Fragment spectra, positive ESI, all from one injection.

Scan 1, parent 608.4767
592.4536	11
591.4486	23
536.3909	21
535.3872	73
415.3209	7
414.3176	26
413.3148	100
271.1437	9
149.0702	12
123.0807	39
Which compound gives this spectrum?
Losses from the precursor: NH3 to 591.4486. Best ion formula, uncertain: C38H62N3O3+. This ion alone may not settle the call. (p = 0.71). Elutes at 9.9 min.

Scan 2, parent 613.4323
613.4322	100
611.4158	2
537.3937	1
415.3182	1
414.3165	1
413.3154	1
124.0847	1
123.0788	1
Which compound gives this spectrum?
Likely formula C38H58N2O3 ([M+Na]+, ion C38H58N2NaO3+). This ion alone may not settle the call. (p = 0.71). Elutes at 9.9 min.

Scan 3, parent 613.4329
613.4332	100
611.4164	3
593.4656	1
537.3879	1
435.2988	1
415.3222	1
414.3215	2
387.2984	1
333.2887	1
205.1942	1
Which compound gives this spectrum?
Best ion formula, uncertain: C38H58N2NaO3+. This ion alone may not settle the call. Elutes at 9.9 min.

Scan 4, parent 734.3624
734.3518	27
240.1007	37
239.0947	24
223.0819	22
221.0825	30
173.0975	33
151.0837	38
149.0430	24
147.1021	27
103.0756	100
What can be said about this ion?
Candidate ion formulas, none certain: C34H56NO16+ 0.18. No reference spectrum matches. Elutes at 10.6 min.

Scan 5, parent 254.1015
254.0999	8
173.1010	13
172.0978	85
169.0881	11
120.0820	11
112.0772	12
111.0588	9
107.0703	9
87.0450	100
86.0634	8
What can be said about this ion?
Candidate ion formulas, none certain: C12H16NO5+ 0.69. If C12H16NO5+: assigned ions: 172.0978 C8H14NO3+, 120.0820 C8H10N+, 112.0772 C6H10NO+, 107.0703 C4H11O3+, 87.0450 C4H7O2+. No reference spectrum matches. Elutes at 10.5 min.

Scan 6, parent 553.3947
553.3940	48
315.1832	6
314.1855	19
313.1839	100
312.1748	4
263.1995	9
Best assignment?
Likely formula C30H58O5S ([M+Na]+, ion C30H58NaO5S+). (p = 0.71). Elutes at 10.3 min.
Ranked candidates for C30H58O5S [M+Na]+: Didodecyl 3,3'-sulphinylbispropionate, CCCCCCCCCCCCOC(=O)CC[S+]([O-])CCC(=O)OCCCCCCCCCCCC, p=0.37; none of these, p=0.63

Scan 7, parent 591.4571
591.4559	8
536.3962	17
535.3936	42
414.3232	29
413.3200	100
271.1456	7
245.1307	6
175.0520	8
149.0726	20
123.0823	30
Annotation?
Losses from the precursor: C4H8 to 535.3936. Likely formula C38H58N2O3 ([M+H]+, ion C38H59N2O3+). (p = 0.76). Elutes at 10.1 min.

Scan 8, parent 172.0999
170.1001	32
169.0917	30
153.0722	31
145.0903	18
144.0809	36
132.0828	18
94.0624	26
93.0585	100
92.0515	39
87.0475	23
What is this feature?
Losses from the precursor: HCN to 145.0903. No formula scored well. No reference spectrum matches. Elutes at 10.2 min.

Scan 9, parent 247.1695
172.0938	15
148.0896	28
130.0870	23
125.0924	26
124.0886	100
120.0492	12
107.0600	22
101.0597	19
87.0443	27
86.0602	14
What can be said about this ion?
Best ion formula, uncertain: C16H23O2+. (p = 0.80). Elutes at 10.3 min.

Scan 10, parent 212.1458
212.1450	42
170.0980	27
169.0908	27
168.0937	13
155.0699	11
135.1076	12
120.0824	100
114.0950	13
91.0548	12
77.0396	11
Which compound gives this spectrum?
Losses from the precursor: C3H6 to 170.0980. Likely formula C15H17N ([M+H]+, ion C15H18N+). This scan alone may not settle the call. (p = 0.77). Elutes at 10.3 min.
Ranked candidates for C15H17N [M+H]+: N-phenyl-4-propan-2-ylaniline, CC(C)c1ccc(Nc2ccccc2)cc1, p=0.17; N-phenyl-3-propan-2-ylaniline, CC(C)c1cccc(Nc2ccccc2)c1, p=0.03; none of these, p=0.80

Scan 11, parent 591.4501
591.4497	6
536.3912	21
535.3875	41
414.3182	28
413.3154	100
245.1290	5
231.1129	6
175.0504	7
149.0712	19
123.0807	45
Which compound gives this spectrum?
Losses from the precursor: C4H8 to 535.3875. Likely formula C38H58N2O3 ([M+H]+, ion C38H59N2O3+). (p = 0.76). Elutes at 9.9 min.

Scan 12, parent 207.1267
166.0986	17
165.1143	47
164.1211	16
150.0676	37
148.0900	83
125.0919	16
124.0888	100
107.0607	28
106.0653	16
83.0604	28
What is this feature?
Losses from the precursor: HNCO to 164.1211. No formula scored well. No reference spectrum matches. Elutes at 10.3 min.

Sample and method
Instrument: maXis
Study design: Background analysis of catchall buccal swabs, run without human sample material, to characterise chemical background from the swab itself. Swab extracts and zero-volume injections were analysed by positive-mode LC-MS/MS.
This injection: method: C18 reversed phase, positive mode, LC-MS/MS, maXis Impact; run type: blank
Data set: Swab background analysis of catchall buccal swabs
Repository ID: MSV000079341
